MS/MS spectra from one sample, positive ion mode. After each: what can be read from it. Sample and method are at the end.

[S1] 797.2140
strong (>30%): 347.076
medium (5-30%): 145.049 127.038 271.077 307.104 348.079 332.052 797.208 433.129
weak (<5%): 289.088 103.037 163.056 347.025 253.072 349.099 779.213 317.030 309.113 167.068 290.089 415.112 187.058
Ion C35H41O21+, likely [M+H]+ of C35H40O21; structure open. Elutes at 200 s.

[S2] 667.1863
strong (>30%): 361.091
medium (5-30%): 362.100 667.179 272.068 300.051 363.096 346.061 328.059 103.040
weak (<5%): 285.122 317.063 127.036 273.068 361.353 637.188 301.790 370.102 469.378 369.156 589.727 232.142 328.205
Ion C30H35O17+, likely [M+H]+ of C30H34O17; structure open. Elutes at 214 s.

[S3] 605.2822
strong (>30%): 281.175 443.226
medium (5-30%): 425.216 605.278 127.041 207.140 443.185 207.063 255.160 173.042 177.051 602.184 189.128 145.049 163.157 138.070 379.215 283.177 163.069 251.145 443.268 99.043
Losses from the precursor: C6H10O5 to 443.226, C6H12O6 to 425.216, C12H20O10 to 281.175. Elutes at 204 s.

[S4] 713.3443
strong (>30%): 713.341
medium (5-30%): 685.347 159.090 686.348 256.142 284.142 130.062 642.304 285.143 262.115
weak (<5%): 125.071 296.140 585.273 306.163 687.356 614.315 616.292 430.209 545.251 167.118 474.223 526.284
Losses from the precursor: CO to 685.347. Ion C37H45N8O7+, likely [M+H]+ of C37H44N8O7; structure open. Class: Carboxylic acids and derivatives. This scan alone may not settle the call. Elutes at 234 s.
Ranked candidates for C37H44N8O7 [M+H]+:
- CC1NC(=O)CNC(=O)CNC(=O)C(Cc2ccccc2)NC(=O)C(Cc2c[nH]c3ccccc23)NC(=O)C2CCCN2C(=O)C2CCCN2C1=O (in silico): 0.19
- something else: 0.81

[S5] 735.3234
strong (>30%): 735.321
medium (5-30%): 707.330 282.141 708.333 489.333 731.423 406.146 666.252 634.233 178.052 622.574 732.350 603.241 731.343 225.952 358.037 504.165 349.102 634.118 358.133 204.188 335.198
Losses from the precursor: CO to 707.330. [M+Na]+ of C37H44N8O7; a weak lead is Citrusin II, CC1NC(=O)C2CCCN2C(=O)CNC(=O)CNC(=O)C(Cc2c[nH]c3ccccc23)NC(=O)C(Cc2ccccc2)NC(=O)C2CCCN2C1=O or something close to it. This scan alone may not settle the call. Elutes at 238 s.

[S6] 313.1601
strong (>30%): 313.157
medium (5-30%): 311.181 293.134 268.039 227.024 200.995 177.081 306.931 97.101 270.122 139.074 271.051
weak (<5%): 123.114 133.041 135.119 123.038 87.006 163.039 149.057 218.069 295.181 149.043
No confident match or formula. Elutes at 215 s.

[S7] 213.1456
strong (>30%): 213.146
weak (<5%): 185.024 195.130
Ion formula C10H22NaO3+; adduct and structure open. Another ion of the same compound would help confirm this. Elutes at 223 s.

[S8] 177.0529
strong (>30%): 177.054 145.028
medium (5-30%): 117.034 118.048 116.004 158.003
Losses from the precursor: CH4O to 145.028. Ion formula probably C10H9O3+. Possibly formed in the source. Elutes at 213 s.

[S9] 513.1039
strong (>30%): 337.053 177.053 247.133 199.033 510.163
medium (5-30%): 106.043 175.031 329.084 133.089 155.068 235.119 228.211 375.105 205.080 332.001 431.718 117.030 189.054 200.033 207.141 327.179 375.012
Ion formula probably C23H22NaO12+. This scan alone may not settle the call. Elutes at 201 s.

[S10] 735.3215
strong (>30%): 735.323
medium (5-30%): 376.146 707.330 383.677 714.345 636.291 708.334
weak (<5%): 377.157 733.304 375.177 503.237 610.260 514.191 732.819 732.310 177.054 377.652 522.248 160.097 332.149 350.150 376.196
[M+Na]+ of C37H44N8O7; a weak lead is Citrusin II, CC1NC(=O)C2CCCN2C(=O)CNC(=O)CNC(=O)C(Cc2c[nH]c3ccccc23)NC(=O)C(Cc2ccccc2)NC(=O)C2CCCN2C1=O or something close to it. This scan alone may not settle the call. Elutes at 235 s.

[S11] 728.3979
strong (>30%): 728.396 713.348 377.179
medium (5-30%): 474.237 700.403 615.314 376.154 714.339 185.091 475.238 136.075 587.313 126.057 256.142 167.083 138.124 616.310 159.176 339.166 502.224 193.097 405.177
Losses from the precursor: CO to 700.403. Peaks explained: 700.403 C35H54N7O8+, 185.091 C8H13N2O3+. Ion formula probably C36H54N7O9+. Elutes at 237 s.
Ranked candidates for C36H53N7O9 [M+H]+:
- CC(C)CC1NC(=O)C(Cc2ccc(O)cc2)NC(=O)CNC(=O)C(CO)NC(=O)C2CCCN2C(=O)C2CCCN2C(=O)C(CC(C)C)NC1=O: 0.22
- Citrusin III, CC(C)CC1NC(=O)C2CCCN2C(=O)C(CO)NC(=O)CNC(=O)C(Cc2ccc(O)cc2)NC(=O)C2CCCN2C(=O)C(CC(C)C)NC1=O: 0.10
- something else: 0.68

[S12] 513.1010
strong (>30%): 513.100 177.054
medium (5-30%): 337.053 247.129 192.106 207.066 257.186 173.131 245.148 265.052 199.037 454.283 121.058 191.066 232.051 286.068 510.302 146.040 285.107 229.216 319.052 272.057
Ion formula probably C23H22NaO12+. Elutes at 203 s.

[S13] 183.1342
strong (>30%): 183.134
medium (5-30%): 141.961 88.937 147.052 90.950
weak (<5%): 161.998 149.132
Ion formula probably C9H20NaO2+. Another ion of the same compound would help confirm this. Elutes at 201 s.

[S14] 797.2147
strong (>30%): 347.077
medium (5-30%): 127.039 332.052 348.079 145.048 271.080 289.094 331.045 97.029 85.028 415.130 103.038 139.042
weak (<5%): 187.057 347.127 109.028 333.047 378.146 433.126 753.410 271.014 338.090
Ion C35H41O21+, likely [M+H]+ of C35H40O21; structure open. Elutes at 200 s.

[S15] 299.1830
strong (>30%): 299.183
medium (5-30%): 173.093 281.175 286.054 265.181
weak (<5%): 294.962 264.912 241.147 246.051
Ion formula probably C16H27O5+. This scan alone may not settle the call. Elutes at 238 s.

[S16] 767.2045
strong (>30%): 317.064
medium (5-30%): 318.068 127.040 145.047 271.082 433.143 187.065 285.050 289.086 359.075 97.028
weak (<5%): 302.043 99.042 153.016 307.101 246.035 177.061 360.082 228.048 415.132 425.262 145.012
Ion C34H39O20+, likely [M+H]+ of C34H38O20; structure open. Elutes at 199 s.
Ranked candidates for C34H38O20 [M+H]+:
- COc1cc(-c2oc3cc(O)cc(O)c3c(=O)c2OC2OC(COC(=O)CC(C)(O)CC(=O)O)C(O)C(O)C2OC2OC(C)C(=O)C(O)C2O)ccc1O (in silico): 0.11
- something else: 0.89

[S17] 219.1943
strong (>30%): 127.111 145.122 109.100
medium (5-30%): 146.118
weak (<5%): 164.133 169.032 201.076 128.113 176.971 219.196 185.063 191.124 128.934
Ion formula probably C12H27O3+. Elutes at 220 s.

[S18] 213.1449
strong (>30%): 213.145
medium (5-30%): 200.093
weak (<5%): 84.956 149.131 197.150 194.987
Ion formula probably C10H22NaO3+. Another ion of the same compound would help confirm this. Elutes at 226 s.

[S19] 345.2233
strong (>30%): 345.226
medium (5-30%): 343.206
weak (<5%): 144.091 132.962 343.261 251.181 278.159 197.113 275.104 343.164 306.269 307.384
Ion formula C16H34NaO6+; adduct and structure open. Another ion of the same compound would help confirm this. Elutes at 227 s.

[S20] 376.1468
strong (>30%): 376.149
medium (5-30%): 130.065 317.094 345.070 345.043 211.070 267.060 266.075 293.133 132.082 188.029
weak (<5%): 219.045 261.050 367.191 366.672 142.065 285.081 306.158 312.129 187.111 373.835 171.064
Losses from the precursor: CH2O2 + H2O to 312.129, C3H9NO2 to 285.081. Elutes at 235 s.

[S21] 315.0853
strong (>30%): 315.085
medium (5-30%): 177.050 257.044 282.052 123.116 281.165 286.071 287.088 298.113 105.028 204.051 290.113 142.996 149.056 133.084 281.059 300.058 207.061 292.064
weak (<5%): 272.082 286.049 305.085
Losses from the precursor: CO to 287.088. Ion formula probably C17H15O6+. Elutes at 201 s.

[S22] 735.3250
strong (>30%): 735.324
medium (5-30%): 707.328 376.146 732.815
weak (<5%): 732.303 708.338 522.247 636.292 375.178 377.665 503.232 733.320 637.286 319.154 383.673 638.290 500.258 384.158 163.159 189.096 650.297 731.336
Losses from the precursor: CO to 707.328. [M+Na]+ of C37H44N8O7; a weak lead is Citrusin II, CC1NC(=O)C2CCCN2C(=O)CNC(=O)CNC(=O)C(Cc2c[nH]c3ccccc23)NC(=O)C(Cc2ccccc2)NC(=O)C2CCCN2C1=O or something close to it. This scan alone may not settle the call. Elutes at 236 s.

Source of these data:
Source: Citrus sinensis
Mass spectrometer: maXis 4G
Material: leaf
Extract: ethanol (100%)
Project: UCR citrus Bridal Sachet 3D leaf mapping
